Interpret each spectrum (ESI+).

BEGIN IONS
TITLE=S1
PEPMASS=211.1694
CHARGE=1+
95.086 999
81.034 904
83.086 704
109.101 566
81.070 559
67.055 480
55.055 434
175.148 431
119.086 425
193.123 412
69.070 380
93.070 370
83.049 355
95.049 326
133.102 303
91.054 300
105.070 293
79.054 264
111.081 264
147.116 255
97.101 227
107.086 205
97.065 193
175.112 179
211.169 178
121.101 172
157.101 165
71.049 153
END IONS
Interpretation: Probably FA 13:1;O, C13H24O3, as [M+H-H2O]+. Elutes at 282 s.
Assigned peaks: 55.055 C4H7+; 67.055 C5H7+; 69.070 C5H9+; 71.049 C4H7O+; 79.054 C6H7+; 81.034 C5H5O+; 81.070 C6H9+; 83.049 C5H7O+; 83.086 C6H11+; 91.054 C7H7+; 93.070 C7H9+; 95.049 C6H7O+; 95.086 C7H11+; 97.065 C6H9O+; 97.101 C7H13+; 105.070 C8H9+; 107.086 C8H11+; 109.101 C8H13+; 111.081 C7H11O+; 121.101 C9H13+ (C4H10O2 lost); 133.102 C10H13+ (C3H10O2 lost); 147.116 C11H15+ (C2H8O2 lost); 175.148 C13H19+ (2 H2O lost); 211.169 C13H23O2+ precursor

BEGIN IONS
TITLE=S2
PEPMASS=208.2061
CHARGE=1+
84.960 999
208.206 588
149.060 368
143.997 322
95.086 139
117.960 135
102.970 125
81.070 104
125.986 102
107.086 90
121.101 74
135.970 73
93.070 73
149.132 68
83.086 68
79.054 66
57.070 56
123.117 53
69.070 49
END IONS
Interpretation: Composition C14H26N+; not identified further. May be an in-source fragment. Much of the strong signal is not assigned to this ion. Elutes at 302 s.

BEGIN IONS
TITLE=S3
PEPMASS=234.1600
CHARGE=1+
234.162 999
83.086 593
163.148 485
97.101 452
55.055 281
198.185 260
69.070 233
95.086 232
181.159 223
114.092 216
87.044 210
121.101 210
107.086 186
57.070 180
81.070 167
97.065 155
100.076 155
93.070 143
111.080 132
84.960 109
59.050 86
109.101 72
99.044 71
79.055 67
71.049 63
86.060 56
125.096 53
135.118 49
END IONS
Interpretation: Fragments with one fitting formula: 163.148 C12H19+, 125.096 C8H13O+, 121.101 C9H13+, 114.092 C6H12NO+, 111.080 C7H11O+, 109.101 C8H13+, 107.086 C8H11+, 100.076 C5H10NO+, 97.101 C7H13+, 97.065 C6H9O+, 95.086 C7H11+, 93.070 C7H9+, 86.060 C4H8NO+, 83.086 C6H11+, 81.070 C6H9+, 79.055 C6H7+, 71.049 C4H7O+, 69.070 C5H9+, 59.050 C3H7O+, 57.070 C4H9+, 55.055 C4H7+. Ranked ion formulas (unconfirmed): C13H20N3O+ (score 0.46, explains 81%). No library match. Elutes at 340 s.

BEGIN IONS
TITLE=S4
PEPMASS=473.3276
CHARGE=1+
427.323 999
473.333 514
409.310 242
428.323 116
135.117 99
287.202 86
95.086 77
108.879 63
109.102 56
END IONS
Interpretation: Neutral losses: CH2O2 to 427.323. Ranked ion formulas (unconfirmed): C29H45O5+ (score 0.57, explains 82%). The first would be C29H44O5 as [M+H]+. Under C29H45O5+: main product ions: 427.323 C28H43O3+, 409.310 C28H41O2+, 287.202 C19H27O2+, 135.117 C10H15+, 109.102 C8H13+, 95.086 C7H11+. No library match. Elutes at 345 s.

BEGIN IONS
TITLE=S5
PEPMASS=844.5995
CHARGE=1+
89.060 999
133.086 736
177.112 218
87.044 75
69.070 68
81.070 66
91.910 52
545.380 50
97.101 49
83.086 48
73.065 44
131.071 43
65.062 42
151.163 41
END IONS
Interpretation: Fragments with one fitting formula: 133.086 C6H13O3+, 89.060 C4H9O2+, 87.044 C4H7O2+, 81.070 C6H9+, 69.070 C5H9+. Often a marker: 133.086 (polyethylene glycol unit), 89.060 (polyethylene glycol unit); isomers are possible. No confident formula. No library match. Elutes at 391 s.

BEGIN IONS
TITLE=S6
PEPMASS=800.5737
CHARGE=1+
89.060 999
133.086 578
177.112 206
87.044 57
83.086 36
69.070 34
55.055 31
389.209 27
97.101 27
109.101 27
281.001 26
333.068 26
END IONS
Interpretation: Fragments with one fitting formula: 133.086 C6H13O3+, 89.060 C4H9O2+, 87.044 C4H7O2+. Often a marker: 133.086 (polyethylene glycol unit), 89.060 (polyethylene glycol unit); isomers are possible. No confident formula. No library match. Elutes at 392 s.

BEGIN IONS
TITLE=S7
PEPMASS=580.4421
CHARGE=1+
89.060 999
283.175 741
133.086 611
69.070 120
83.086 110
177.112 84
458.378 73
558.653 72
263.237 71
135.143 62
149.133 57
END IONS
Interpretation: Ranked ion formulas (unconfirmed): C30H62NO9+ (score 0.88, explains 84%). Under C30H62NO9+: fragment formulas: 283.175 C12H27O7+, 263.237 C18H31O+, 177.112 C8H17O4+, 149.133 C11H17+, 133.086 C6H13O3+, 89.060 C4H9O2+, 83.086 C6H11+, 69.070 C5H9+. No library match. Elutes at 395 s.

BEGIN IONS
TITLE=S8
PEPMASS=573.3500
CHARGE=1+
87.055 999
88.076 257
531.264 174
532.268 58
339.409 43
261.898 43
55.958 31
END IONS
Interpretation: Fragments with one fitting formula: 88.076 C4H10NO+, 87.055 C3H7N2O+. No confident formula. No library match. Elutes at 452 s.

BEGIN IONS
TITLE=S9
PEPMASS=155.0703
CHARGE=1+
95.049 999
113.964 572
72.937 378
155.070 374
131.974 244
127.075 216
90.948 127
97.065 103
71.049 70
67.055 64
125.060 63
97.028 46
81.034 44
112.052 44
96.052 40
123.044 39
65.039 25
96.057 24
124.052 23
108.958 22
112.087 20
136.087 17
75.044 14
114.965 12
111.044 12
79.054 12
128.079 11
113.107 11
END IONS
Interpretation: Composition C8H11O3+; not identified further. Elutes at 710 s.

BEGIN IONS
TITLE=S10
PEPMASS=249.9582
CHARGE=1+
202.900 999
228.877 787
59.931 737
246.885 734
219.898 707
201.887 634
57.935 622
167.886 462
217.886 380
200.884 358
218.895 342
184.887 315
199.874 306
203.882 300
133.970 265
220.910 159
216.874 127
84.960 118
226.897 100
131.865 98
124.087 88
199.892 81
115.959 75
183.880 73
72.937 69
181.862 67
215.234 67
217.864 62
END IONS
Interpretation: Likely inorganic or metal-containing ion. Elutes at 714 s.

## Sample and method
Organism: Homo sapiens
MS platform: Q Exactive
This injection: extract: 80% methanol; time: 12:00 h; material: saliva
Dataset: SEED - Saliva Dataset
Repository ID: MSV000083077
